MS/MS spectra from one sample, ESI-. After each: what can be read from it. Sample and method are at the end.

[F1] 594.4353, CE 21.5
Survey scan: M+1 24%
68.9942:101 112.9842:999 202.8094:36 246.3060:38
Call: Ion formula probably C32H61NNaO7-. Another ion of the same compound would help confirm this. RT = 11.1 min

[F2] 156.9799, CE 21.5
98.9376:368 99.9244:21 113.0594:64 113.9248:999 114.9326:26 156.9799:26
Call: Reads as inorganic or metal-containing ion. (p = 0.80). RT = 11.1 min

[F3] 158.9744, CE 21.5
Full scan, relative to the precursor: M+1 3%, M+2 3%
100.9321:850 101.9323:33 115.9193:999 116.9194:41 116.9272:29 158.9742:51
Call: Reads as inorganic or metal-containing ion. (p = 0.80). RT = 11.1 min

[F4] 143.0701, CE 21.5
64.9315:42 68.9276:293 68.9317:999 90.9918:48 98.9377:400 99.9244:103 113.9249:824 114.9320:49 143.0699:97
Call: Reads as inorganic or metal-containing ion. (p = 0.80) The spectrum may be mixed. RT = 11.1 min

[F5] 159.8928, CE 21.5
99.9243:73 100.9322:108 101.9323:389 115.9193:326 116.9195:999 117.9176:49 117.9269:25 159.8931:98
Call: Reads as inorganic or metal-containing ion. (p = 0.80) The spectrum may be mixed. RT = 11.1 min

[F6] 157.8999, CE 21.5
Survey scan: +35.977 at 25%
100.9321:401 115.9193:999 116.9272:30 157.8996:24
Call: Reads as inorganic or metal-containing ion. (p = 0.80). RT = 11.1 min

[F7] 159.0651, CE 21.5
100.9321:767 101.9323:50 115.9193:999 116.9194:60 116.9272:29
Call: Reads as inorganic or metal-containing ion. (p = 0.80) The spectrum may be mixed. RT = 11.1 min

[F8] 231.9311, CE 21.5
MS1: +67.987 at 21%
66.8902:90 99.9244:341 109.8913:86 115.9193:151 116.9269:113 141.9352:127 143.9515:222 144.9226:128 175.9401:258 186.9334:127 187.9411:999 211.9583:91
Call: Reads as inorganic or metal-containing ion. (p = 0.80). RT = 11.1 min

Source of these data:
Organism or sample type: Solanum lycopersicum
Mass spectrometer: Thermo Q Exactive Plus Orbitrap
Method: C30 reversed phase, negative mode
Strain: Moneymaker
Treatment: control (no waterlogging)
Extract: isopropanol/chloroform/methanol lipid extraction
Material: roots
Sample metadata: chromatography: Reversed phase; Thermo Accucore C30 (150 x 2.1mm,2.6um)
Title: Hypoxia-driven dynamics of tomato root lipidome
